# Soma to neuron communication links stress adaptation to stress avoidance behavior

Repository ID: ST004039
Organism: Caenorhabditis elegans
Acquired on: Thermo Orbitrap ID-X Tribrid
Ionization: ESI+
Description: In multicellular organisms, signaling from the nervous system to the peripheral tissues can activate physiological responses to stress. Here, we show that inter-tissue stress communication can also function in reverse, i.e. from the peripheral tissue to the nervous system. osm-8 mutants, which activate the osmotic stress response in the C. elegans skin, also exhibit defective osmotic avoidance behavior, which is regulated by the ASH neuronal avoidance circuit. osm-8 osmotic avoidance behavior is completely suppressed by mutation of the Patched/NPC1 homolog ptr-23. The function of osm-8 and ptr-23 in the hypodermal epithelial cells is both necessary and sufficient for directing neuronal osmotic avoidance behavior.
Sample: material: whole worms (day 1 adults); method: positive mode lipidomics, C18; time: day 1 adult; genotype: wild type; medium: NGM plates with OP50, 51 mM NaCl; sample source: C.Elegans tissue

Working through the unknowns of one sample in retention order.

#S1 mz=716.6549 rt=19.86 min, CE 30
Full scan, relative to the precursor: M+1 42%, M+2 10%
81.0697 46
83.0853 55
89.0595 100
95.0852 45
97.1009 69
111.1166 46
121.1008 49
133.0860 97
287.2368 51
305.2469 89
Tentative composition C46H86NO4+.
Peak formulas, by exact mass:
305.2469 C20H33O2+
287.2368 C20H31O+
121.1008 C9H13+
111.1166 C8H15+
97.1009 C7H13+
95.0852 C7H11+
83.0853 C6H11+
81.0697 C6H9+

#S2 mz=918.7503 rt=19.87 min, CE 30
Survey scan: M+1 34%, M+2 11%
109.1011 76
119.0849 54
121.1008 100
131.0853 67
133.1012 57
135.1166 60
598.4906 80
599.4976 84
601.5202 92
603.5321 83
Tentative composition C57H101NNaO6+. Another ion of the same compound would help confirm this.
Peak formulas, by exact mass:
598.4906 C37H67NaO4+•
135.1166 C10H15+
133.1012 C10H13+
131.0853 C10H11+
121.1008 C9H13+
119.0849 C9H11+
109.1011 C8H13+

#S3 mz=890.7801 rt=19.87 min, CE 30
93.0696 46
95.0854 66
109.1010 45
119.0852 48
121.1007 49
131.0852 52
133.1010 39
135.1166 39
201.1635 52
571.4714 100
Tentative composition C55H104NO7+. The spectrum may be mixed.
Peak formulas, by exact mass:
201.1635 C15H21+
135.1166 C10H15+
133.1010 C10H13+
131.0852 C10H11+
121.1007 C9H13+
119.0852 C9H11+
109.1010 C8H13+
95.0854 C7H11+
93.0696 C7H9+

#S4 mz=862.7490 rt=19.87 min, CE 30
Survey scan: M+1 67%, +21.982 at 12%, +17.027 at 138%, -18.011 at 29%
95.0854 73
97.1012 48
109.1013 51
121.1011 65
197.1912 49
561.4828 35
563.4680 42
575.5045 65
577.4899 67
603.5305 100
Tentative composition C53H100NO7+. A better scan would help confirm this.

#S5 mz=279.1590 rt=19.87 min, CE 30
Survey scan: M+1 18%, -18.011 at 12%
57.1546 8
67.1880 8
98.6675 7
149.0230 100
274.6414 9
Composition C16H23O4+; not identified further. A better scan would help confirm this.
Peak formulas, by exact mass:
149.0230 C8H5O3+ (C8H18O lost)
Possible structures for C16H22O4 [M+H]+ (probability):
Dibutyl phthalate, CCCCOC(=O)c1ccccc1C(=O)OCCCC, p=0.23
Diisobutyl phthalate, CC(C)COC(=O)c1ccccc1C(=O)OCC(C)C, p=0.16
Octyl hydrogen phthalate, CCCCCCCCOC(=O)c1ccccc1C(=O)O, p=0.03
not listed, p=0.58

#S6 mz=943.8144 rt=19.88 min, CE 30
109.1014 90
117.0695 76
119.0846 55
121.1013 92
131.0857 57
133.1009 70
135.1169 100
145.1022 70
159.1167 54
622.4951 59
Tentative composition C59H108NO7+. What was isolated is the M+1 isotope of that ion. The spectrum may be mixed.

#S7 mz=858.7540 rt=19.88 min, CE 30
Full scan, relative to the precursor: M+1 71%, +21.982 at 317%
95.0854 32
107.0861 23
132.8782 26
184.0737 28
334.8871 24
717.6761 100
Tentative composition C54H100NO6+.
Peak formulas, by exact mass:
717.6761 C47H89O4+ (C7H11NO2 lost)
107.0861 C8H11+
95.0854 C7H11+

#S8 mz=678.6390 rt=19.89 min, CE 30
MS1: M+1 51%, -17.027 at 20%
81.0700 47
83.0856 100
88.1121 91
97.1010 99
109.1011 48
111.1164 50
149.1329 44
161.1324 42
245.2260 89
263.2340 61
Tentative composition C43H84NO4+. A better scan would help confirm this.
Peak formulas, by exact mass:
245.2260 C18H29+
161.1324 C12H17+
149.1329 C11H17+
111.1164 C8H15+
109.1011 C8H13+
97.1010 C7H13+
83.0856 C6H11+
81.0700 C6H9+

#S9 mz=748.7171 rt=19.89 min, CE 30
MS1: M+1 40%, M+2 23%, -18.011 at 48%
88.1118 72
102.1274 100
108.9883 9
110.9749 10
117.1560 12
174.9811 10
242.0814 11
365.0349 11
Formula candidates: C48H94NO4+ (score 0.63, explains 49%). Small ions: 102.1274 C6H16N+, 88.1118 C5H14N+.

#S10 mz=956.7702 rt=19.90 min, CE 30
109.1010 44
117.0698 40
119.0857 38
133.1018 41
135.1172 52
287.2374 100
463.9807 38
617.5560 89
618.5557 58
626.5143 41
Tentative composition C62H102NO6+. The spectrum may be mixed.
Peak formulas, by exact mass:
626.5143 C40H68NO4+
618.5557 C40H74O4+•
135.1172 C10H15+
133.1018 C10H13+
119.0857 C9H11+
117.0698 C9H9+
109.1010 C8H13+

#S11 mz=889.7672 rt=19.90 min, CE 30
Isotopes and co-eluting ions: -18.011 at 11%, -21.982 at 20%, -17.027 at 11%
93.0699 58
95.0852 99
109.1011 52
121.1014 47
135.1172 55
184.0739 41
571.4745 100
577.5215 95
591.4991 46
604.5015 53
Small ions: 121.1014 C9H13+, 109.1011 C8H13+, 95.0852 C7H11+, 93.0699 C7H9+.

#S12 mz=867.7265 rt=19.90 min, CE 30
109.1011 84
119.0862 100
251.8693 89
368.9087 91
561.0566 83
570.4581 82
Composition C55H96NO6+; not identified further. What was isolated is the M+1 isotope of that ion.

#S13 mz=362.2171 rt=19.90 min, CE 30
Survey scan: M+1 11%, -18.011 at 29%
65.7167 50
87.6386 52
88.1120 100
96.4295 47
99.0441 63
Tentative composition C17H32NO7+. A better scan would help confirm this.
Peak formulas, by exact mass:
99.0441 C5H7O2+
88.1120 C5H14N+

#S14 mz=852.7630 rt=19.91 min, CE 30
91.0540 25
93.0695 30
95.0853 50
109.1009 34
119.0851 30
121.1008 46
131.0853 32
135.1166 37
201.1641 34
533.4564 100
Small ions: 135.1166 C10H15+, 131.0853 C10H11+, 121.1008 C9H13+, 119.0851 C9H11+, 109.1009 C8H13+, 95.0853 C7H11+, 93.0695 C7H9+, 91.0540 C7H7+. The spectrum may be mixed.

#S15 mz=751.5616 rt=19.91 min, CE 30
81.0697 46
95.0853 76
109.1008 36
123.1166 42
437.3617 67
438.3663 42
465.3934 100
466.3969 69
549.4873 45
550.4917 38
Small ions: 123.1166 C9H15+, 109.1008 C8H13+, 95.0853 C7H11+, 81.0697 C6H9+. The spectrum may be mixed.

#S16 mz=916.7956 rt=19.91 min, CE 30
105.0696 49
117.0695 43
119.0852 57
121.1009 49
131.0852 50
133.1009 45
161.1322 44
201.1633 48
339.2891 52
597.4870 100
Tentative composition C57H106NO7+. The spectrum may be mixed.
Peak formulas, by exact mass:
339.2891 C21H39O3+
201.1633 C15H21+
161.1322 C12H17+
133.1009 C10H13+
131.0852 C10H11+
121.1009 C9H13+
119.0852 C9H11+
117.0695 C9H9+
105.0696 C8H9+

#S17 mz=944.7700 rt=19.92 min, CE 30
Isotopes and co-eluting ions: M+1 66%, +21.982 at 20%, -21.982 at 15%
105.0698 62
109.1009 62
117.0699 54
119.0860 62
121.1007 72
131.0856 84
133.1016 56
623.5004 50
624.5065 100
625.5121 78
Composition C61H102NO6+; not identified further. Class: Glycerolipids.
Peak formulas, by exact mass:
623.5004 C41H67O4+
133.1016 C10H13+
131.0856 C10H11+
121.1007 C9H13+
119.0860 C9H11+
117.0699 C9H9+
109.1009 C8H13+
105.0698 C8H9+

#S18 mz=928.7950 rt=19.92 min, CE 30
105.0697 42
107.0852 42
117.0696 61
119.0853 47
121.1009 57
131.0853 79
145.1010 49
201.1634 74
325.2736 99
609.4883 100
Small ions: 145.1010 C11H13+, 131.0853 C10H11+, 121.1009 C9H13+, 119.0853 C9H11+, 117.0696 C9H9+, 107.0852 C8H11+, 105.0697 C8H9+. The spectrum may be mixed.

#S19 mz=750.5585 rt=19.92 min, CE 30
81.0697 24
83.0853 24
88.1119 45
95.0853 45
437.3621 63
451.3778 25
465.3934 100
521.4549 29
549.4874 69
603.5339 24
Formula candidates: C47H77NO4P+ (score 0.19, explains 100%). Small ions: 95.0853 C7H11+, 88.1119 C5H14N+, 83.0853 C6H11+, 81.0697 C6H9+. The spectrum may be mixed.

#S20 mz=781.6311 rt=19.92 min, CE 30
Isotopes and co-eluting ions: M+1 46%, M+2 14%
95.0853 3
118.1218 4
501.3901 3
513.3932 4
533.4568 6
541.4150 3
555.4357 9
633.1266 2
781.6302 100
Tentative composition C48H86NaO6+.
Peak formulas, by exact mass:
781.6302 precursor
555.4357 C34H60NaO4+
533.4568 C34H61O4+
513.3932 C33H53O4+
501.3901 C30H54NaO4+
95.0853 C7H11+

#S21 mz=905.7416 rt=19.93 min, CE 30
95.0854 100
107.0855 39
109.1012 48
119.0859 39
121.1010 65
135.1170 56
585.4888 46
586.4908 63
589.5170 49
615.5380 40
Composition C58H98NO6+; not identified further. Class: Glycerolipids. What was isolated is the M+1 isotope of that ion. The spectrum may be mixed.

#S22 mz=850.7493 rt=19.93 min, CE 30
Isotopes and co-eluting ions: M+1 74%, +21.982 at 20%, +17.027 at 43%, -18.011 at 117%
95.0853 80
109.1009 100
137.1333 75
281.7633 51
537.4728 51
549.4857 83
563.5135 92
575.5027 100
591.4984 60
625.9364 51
Composition C52H100NO7+; not identified further. Class: Glycerolipids. A better scan would help confirm this.
Peak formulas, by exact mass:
591.4984 C37H67O5+
575.5027 C37H67O4+
549.4857 C35H65O4+
109.1009 C8H13+
95.0853 C7H11+

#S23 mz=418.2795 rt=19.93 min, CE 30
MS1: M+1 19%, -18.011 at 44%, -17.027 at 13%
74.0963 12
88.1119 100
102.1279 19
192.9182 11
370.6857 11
Tentative composition C21H40NO7+. A better scan would help confirm this.
Peak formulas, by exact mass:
102.1279 C6H16N+
88.1119 C5H14N+
74.0963 C4H12N+

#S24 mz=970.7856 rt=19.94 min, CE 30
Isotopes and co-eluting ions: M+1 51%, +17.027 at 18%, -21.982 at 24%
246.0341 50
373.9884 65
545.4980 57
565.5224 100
Tentative composition C63H104NO6+.

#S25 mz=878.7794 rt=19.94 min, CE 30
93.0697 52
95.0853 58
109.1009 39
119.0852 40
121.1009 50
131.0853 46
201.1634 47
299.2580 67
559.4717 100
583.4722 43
Small ions: 131.0853 C10H11+, 121.1009 C9H13+, 119.0852 C9H11+, 109.1009 C8H13+, 95.0853 C7H11+, 93.0697 C7H9+. The spectrum may be mixed.

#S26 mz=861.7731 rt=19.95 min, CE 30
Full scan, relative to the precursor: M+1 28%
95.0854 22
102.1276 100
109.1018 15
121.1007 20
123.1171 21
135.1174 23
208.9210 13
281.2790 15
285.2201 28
Tentative composition C54H102NO6+. What was isolated is the M+1 isotope of that ion.

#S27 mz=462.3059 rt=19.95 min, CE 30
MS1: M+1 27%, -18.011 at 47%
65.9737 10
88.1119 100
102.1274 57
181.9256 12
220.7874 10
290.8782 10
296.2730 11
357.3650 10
Formula candidates: C23H44NO8+ (score 0.43, explains 48%). Small ions: 102.1274 C6H16N+, 88.1119 C5H14N+.

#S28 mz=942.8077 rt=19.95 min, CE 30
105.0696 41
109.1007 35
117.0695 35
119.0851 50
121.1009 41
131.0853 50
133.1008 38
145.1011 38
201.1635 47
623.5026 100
Small ions: 145.1011 C11H13+, 133.1008 C10H13+, 131.0853 C10H11+, 121.1009 C9H13+, 119.0851 C9H11+, 117.0695 C9H9+, 109.1007 C8H13+, 105.0696 C8H9+. The spectrum may be mixed.

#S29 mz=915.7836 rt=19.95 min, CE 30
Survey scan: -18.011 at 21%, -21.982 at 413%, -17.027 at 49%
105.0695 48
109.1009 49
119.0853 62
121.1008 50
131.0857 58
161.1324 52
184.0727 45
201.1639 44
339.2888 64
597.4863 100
Small ions: 161.1324 C12H17+, 131.0857 C10H11+, 121.1008 C9H13+, 119.0853 C9H11+, 109.1009 C8H13+, 105.0695 C8H9+.

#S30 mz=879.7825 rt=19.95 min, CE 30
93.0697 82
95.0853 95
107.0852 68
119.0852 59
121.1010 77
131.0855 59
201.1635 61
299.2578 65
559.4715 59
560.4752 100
Composition C54H104NO7+; not identified further. What was isolated is the M+1 isotope of that ion. The spectrum may be mixed.

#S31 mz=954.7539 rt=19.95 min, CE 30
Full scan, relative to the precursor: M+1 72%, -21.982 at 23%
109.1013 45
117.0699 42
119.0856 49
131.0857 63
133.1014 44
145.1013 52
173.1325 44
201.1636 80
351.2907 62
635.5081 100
Composition C62H100NO6+; not identified further. Class: Glycerolipids.
Peak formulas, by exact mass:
351.2907 C25H37N+•
201.1636 C15H21+
173.1325 C13H17+
145.1013 C11H13+
133.1014 C10H13+
131.0857 C10H11+
119.0856 C9H11+
117.0699 C9H9+
109.1013 C8H13+

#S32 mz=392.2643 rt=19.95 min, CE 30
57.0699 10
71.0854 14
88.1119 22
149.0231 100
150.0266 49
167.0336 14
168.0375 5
Small ions: 88.1119 C5H14N+, 71.0854 C5H11+, 57.0699 C4H9+. The spectrum may be mixed.

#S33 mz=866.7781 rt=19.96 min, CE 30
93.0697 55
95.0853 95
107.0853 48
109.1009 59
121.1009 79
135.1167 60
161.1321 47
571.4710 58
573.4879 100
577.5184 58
Small ions: 161.1321 C12H17+, 135.1167 C10H15+, 121.1009 C9H13+, 109.1009 C8H13+, 107.0853 C8H11+, 95.0853 C7H11+, 93.0697 C7H9+. The spectrum may be mixed.

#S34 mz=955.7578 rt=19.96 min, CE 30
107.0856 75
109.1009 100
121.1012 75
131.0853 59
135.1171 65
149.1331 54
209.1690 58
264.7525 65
Tentative composition C62H100NO6+.
